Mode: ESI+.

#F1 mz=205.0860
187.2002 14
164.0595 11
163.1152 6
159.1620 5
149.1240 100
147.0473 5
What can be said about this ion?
The ion is C12H13O3+. A better scan would help confirm this. Much of the strong signal is not assigned to this ion. Retention time: 1604 s.

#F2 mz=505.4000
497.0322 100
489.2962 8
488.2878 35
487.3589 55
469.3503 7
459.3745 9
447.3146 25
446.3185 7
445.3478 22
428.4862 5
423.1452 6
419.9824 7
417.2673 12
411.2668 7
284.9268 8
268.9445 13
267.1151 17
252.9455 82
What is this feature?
Tentative composition C30H53N2O4+. A better scan would help confirm this. Retention time: 1608 s.

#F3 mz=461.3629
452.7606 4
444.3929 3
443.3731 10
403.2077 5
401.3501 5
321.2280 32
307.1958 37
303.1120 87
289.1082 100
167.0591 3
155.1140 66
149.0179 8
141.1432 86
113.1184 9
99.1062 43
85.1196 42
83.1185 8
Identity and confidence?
Tentative composition C29H49O4+. A better scan would help confirm this. Much of the strong signal is not assigned to this ion. Retention time: 1624 s.

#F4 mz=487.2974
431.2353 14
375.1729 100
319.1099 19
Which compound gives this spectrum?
Tentatively CC(C)(C)c1cc2c(c(C(C)(C)C)c1)OP(=O)(O)Oc1c(cc(C(C)(C)C)cc1C(C)(C)C)C2 (C29H43O4P, [M+H]+). Likely class: Organic phosphoric acids and derivatives. (p = 0.54). Retention time: 1626 s.
Structure candidates for C29H43O4P [M+H]+, most likely first: CC(C)(C)c1cc2c(c(C(C)(C)C)c1)OP(=O)(O)Oc1c(cc(C(C)(C)C)cc1C(C)(C)C)C2 54%; CC(C)(C)c1ccc2c(C(C)(C)C)c1Cc1c(C(C)(C)C)ccc(c1C(C)(C)C)OP(=O)(O)O2 4%; COP1(=O)Oc2c(cc(C(C)(C)C)cc2C(C)(C)C)-c2cc(C(C)(C)C)cc(C(C)(C)C)c2O1 4%; CC(C)(C)c1cc2c(c(C(C)(C)C)c1)Cc1c(cc(C(C)(C)C)cc1C(C)(C)C)OP(=O)(O)O2 4%; none of these 34%
Annotated peaks: 431.2353 C25H36O4P+ (loss of C4H8); 375.1729 C21H28O4P+; 319.1099 C17H20O4P+

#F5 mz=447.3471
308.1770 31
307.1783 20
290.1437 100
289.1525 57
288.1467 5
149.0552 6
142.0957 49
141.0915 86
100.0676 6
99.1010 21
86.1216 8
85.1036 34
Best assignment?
Tentative composition C28H47O4+. Much of the strong signal is not assigned to this ion. Retention time: 1636 s.

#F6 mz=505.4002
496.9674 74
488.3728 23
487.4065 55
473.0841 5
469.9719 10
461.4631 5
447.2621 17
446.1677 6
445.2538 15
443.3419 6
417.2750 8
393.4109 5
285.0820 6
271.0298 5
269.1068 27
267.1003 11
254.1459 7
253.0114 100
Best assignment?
Tentative composition C30H53N2O4+. A better scan would help confirm this. Much of the strong signal is not assigned to this ion. Retention time: 1637 s.

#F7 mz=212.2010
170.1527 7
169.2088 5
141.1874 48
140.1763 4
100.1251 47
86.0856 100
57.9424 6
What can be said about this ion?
Tentative composition C13H26NO+. A better scan would help confirm this. Retention time: 1637 s.

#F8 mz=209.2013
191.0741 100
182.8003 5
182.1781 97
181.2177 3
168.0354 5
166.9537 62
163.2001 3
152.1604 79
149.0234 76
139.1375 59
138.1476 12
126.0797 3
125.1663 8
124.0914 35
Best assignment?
The ion is C13H25N2+. A better scan would help confirm this. Retention time: 1643 s.

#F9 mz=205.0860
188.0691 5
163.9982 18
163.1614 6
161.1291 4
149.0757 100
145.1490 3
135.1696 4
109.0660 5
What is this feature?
Tentative composition C12H13O3+. A better scan would help confirm this. Much of the strong signal is not assigned to this ion. Retention time: 1644 s.

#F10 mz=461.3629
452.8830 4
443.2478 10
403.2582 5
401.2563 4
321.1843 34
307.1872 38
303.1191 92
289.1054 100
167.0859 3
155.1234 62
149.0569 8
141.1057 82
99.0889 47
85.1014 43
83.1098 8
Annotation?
The ion is C29H49O4+. A better scan would help confirm this. Much of the strong signal is not assigned to this ion. Retention time: 1651 s.

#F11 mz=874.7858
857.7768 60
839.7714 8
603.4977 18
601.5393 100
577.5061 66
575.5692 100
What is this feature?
Tentative composition C55H104NO6+. A better scan would help confirm this. (p = 0.79). Retention time: 1653 s.
Annotated peaks: 603.4977 C38H67O5+; 601.5393 C36H73O6+; 577.5061 C36H67NO4+•

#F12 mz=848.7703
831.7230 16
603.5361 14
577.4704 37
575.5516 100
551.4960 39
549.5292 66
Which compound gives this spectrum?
Tentative composition C53H102NO6+. A better scan would help confirm this. Retention time: 1654 s.

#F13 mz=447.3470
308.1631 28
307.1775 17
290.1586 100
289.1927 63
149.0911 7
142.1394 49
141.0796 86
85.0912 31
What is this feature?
Tentative composition C28H47O4+. A better scan would help confirm this. Much of the strong signal is not assigned to this ion. Retention time: 1657 s.

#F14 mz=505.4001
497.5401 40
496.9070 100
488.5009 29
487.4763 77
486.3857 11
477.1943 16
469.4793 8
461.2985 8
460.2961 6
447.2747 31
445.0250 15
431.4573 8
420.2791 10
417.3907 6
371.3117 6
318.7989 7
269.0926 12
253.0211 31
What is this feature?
Tentative composition C30H53N2O4+. A better scan would help confirm this. Retention time: 1658 s.

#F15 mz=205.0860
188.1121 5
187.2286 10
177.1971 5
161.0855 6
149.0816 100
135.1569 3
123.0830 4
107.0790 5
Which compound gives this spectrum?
Tentative composition C12H13O3+. A better scan would help confirm this. Much of the strong signal is not assigned to this ion. Retention time: 1664 s.

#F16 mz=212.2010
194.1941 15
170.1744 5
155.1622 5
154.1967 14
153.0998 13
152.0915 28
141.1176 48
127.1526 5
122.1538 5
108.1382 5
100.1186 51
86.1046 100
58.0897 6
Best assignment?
Tentative composition C13H26NO+. Much of the strong signal is not assigned to this ion. Retention time: 1668 s.

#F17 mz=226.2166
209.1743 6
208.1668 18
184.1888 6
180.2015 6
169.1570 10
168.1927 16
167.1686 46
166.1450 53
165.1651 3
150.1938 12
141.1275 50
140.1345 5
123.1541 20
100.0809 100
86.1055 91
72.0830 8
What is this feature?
Tentative composition C14H28NO+. A better scan would help confirm this. Much of the strong signal is not assigned to this ion. Retention time: 1670 s.

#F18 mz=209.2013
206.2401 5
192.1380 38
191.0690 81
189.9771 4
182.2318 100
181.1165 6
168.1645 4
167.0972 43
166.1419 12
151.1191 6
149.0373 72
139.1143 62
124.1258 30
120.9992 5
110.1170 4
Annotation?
The ion is C13H25N2+. A better scan would help confirm this. Retention time: 1670 s.

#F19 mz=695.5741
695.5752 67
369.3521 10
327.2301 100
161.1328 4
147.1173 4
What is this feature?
Likely the lipid CE 20:4 (C47H76O2, [M+Na]+). (p = 0.80). Retention time: 1682 s.
Annotated peaks: 695.5752 precursor; 369.3521 C27H45+; 327.2301 C20H32NaO2+; 161.1328 C12H17+; 147.1173 C11H15+

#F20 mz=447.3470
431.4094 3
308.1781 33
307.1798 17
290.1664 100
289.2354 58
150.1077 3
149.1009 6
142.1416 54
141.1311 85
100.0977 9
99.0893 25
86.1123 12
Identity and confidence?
Tentative composition C28H47O4+. A better scan would help confirm this. Much of the strong signal is not assigned to this ion. Retention time: 1684 s.

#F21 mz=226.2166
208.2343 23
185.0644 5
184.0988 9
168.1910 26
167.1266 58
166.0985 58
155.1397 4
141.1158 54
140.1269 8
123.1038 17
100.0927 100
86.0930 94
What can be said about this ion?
Tentative composition C14H28NO+. A better scan would help confirm this. Much of the strong signal is not assigned to this ion. Retention time: 1691 s.

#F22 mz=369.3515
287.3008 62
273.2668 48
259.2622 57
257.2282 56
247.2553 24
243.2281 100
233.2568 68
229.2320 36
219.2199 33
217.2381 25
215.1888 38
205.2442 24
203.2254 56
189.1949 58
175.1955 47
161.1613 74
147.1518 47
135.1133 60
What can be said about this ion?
The ion is C27H45+. A better scan would help confirm this. Much of the strong signal is not assigned to this ion. Retention time: 1691 s.

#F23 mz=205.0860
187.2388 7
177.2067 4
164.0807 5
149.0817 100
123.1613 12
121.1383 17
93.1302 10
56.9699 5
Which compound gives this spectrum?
The ion is C12H13O3+. A better scan would help confirm this. Much of the strong signal is not assigned to this ion. Retention time: 1696 s.

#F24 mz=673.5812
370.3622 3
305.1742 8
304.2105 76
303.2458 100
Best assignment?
Tentative composition C45H76NaO2+. The selected precursor is its M+2 isotope peak. Retention time: 1701 s.

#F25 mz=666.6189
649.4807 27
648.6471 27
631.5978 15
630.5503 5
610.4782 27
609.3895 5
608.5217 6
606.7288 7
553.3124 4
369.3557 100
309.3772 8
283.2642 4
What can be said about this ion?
Tentative composition C45H80NO2+. Much of the strong signal is not assigned to this ion. Retention time: 1707 s.

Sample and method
Instrument: LTQ Velos ETD
Preparation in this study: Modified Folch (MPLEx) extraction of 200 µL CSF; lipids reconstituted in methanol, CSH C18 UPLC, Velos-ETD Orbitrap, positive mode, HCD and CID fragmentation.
Run type: pooled QC
Method: lipidomics LC-MS/MS positive mode
Data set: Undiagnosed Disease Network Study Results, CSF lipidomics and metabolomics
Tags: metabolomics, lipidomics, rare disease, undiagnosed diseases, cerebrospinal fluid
